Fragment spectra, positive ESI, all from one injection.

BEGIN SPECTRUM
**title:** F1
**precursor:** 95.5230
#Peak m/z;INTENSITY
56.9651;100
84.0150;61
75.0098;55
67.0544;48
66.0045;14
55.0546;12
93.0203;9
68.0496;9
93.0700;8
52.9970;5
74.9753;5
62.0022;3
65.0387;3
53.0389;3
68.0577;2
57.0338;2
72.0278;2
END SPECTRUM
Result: Unknown. Observed at 6.9 min.

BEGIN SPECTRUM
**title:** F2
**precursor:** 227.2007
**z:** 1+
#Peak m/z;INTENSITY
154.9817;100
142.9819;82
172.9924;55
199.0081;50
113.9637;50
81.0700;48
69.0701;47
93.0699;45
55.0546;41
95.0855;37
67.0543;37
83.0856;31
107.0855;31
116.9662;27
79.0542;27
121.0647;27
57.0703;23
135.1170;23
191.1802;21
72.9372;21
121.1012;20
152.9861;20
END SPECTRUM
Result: Neutral losses: 2 H2O to 191.1802. C14H27O2+; most likely C14H26O2 as [M+H]+. No structure assigned. Observed at 7.5 min.

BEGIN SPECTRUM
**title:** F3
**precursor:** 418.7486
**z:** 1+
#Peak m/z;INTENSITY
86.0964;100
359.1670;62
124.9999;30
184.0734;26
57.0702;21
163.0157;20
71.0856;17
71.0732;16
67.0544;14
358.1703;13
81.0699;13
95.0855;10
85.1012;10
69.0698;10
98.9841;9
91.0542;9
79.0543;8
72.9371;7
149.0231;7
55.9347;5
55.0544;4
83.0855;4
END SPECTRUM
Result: Low-mass fragments fit 95.0855 C7H11+, 86.0964 C5H12N+, 85.1012 C6H13+, 81.0699 C6H9+, 71.0856 C5H11+, 69.0698 C5H9+, 67.0544 C5H7+, 57.0702 C4H9+. Observed at 5.7 min.

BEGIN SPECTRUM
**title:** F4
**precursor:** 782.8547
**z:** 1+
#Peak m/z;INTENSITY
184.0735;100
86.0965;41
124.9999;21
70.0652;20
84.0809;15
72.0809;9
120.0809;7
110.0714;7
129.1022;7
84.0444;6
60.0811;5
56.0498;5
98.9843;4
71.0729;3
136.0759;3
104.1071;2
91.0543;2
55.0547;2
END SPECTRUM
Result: Low-mass fragments fit 129.1022 C6H13N2O+, 120.0809 C8H10N+, 110.0714 C5H8N3+, 86.0965 C5H12N+, 84.0809 C5H10N+, 84.0444 C4H6NO+, 72.0809 C4H10N+, 70.0652 C4H8N+. Possible markers: 70.0652 (proline immonium). Observed at 5.9 min.

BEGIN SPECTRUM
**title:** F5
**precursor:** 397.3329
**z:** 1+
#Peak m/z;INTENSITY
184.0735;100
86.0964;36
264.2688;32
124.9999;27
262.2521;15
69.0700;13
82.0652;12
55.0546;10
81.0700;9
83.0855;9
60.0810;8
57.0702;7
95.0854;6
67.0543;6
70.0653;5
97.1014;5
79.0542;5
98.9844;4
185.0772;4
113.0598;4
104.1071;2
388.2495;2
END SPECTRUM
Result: Low-mass fragments fit 86.0964 C5H12N+, 83.0855 C6H11+, 82.0652 C5H8N+, 81.0700 C6H9+, 69.0700 C5H9+, 60.0810 C3H10N+, 57.0702 C4H9+, 55.0546 C4H7+. Observed at 5.7 min.

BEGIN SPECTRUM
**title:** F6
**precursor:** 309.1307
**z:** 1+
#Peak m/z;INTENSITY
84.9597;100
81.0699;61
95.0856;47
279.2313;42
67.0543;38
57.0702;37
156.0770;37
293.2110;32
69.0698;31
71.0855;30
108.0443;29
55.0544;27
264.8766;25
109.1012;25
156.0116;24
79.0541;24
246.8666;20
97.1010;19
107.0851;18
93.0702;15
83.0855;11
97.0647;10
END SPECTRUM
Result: Low-mass fragments fit 156.0770 C6H10N3O2+, 108.0443 C6H6NO+, 95.0856 C7H11+, 81.0699 C6H9+, 71.0855 C5H11+, 69.0698 C5H9+, 67.0543 C5H7+, 57.0702 C4H9+. Observed at 5.8 min.

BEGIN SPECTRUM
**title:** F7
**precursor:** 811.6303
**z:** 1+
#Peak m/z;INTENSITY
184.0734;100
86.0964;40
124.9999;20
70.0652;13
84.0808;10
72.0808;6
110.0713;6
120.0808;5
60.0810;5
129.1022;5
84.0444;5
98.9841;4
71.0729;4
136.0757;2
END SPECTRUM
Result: Low-mass fragments fit 129.1022 C6H13N2O+, 120.0808 C8H10N+, 110.0713 C5H8N3+, 86.0964 C5H12N+, 84.0808 C5H10N+, 72.0808 C4H10N+, 70.0652 C4H8N+, 60.0810 C3H10N+. Observed at 5.8 min.

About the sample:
Organism or sample type: Mus musculus
Instrument: Q Exactive
Preparation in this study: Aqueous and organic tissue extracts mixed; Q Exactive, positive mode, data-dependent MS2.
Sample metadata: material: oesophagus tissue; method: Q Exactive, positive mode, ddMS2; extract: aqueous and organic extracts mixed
Dataset: Mice GIMap Oesophagus Positive
MassIVE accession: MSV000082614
